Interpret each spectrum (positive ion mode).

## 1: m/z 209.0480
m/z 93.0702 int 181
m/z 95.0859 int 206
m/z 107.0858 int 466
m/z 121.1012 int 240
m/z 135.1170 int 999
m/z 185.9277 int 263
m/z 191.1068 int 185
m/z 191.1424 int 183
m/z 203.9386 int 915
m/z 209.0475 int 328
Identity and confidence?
Likely inorganic or metal-containing ion. A better scan would help confirm this. (p = 0.78). Retention time: 6.0 min.

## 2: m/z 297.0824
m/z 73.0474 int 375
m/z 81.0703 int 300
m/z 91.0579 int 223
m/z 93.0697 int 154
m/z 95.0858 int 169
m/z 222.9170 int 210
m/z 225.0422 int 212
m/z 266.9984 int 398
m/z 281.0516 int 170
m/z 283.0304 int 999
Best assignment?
By mass alone: 95.0858 C7H11+, 93.0697 C7H9+, 81.0703 C6H9+. Retention time: 6.0 min.

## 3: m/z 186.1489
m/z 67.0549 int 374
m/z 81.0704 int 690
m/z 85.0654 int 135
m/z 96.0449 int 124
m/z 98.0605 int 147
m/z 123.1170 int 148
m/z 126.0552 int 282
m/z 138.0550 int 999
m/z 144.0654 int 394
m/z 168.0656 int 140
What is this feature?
Likely formula C10H19NO2 ([M+H]+, ion C10H20NO2+). Retention time: 6.0 min.

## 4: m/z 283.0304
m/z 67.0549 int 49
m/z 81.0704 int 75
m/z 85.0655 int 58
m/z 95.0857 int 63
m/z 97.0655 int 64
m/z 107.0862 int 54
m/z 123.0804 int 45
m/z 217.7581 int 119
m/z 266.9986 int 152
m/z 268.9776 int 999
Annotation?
By mass alone: 81.0704 C6H9+. Retention time: 6.0 min.

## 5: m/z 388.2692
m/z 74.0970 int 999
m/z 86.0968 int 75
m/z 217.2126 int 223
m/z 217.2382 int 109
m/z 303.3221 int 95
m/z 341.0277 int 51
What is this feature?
Tentative formulas, best first: C20H38NO6+ (score 0.38, explains 49%). By mass alone: 86.0968 C5H12N+, 74.0970 C4H12N+. Retention time: 6.1 min.

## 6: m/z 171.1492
m/z 55.0549 int 92 ion C4H7+
m/z 72.0450 int 854 ion C3H6NO+
m/z 83.0860 int 289 ion C6H11+
m/z 89.0714 int 999 ion C3H9N2O+
m/z 93.0706 int 24
m/z 111.0808 int 37
m/z 143.0853 int 27
m/z 148.9775 int 31
m/z 156.0932 int 30
m/z 171.1493 int 842 ion C9H19N2O+ precursor
Annotation?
Likely formula C9H18N2O ([M+H]+, ion C9H19N2O+). (p = 0.90). Retention time: 6.1 min.
Candidates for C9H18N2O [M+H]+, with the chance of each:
3-Cyclohexyl-1,1-dimethylurea, CN(C)C(=O)NC1CCCCC1 28%
not listed 72%

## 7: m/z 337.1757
m/z 86.0970 int 46 ion C5H12N+
m/z 122.0603 int 602 ion C7H8NO+
m/z 138.0909 int 135 ion C8H12NO+
m/z 150.0550 int 999 ion C8H8NO2+
m/z 164.0707 int 169 ion C9H10NO2+
m/z 169.0761 int 171 ion C11H9N2+
m/z 182.0802 int 123
m/z 190.0856 int 133
m/z 196.0961 int 46
m/z 221.9615 int 57
Best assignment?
Tentative composition C17H25N2O5+. Another ion of the same compound would help confirm this. (p = 0.69). Retention time: 6.1 min.

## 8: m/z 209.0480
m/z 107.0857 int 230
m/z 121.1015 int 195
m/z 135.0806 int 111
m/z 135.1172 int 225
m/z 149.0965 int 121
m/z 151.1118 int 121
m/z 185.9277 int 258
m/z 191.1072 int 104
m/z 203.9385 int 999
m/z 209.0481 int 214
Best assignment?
Likely inorganic or metal-containing ion. A better scan would help confirm this. (p = 0.78). Retention time: 6.1 min.

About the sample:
Sample origin: Tolypothrix tenuis SAG 94.79
Instrument: Q Exactive HF
Study design: Twenty cyanobacterial strains were grown in shaking flasks to build reference metabolomes for microbeMASST. Supernatants were extracted by solid phase extraction and cell pellets with 80% methanol, so each strain is measured in two extract types.
Setting: shaking flask culture
Extract: solid phase extraction
Material: culture supernatant
Study: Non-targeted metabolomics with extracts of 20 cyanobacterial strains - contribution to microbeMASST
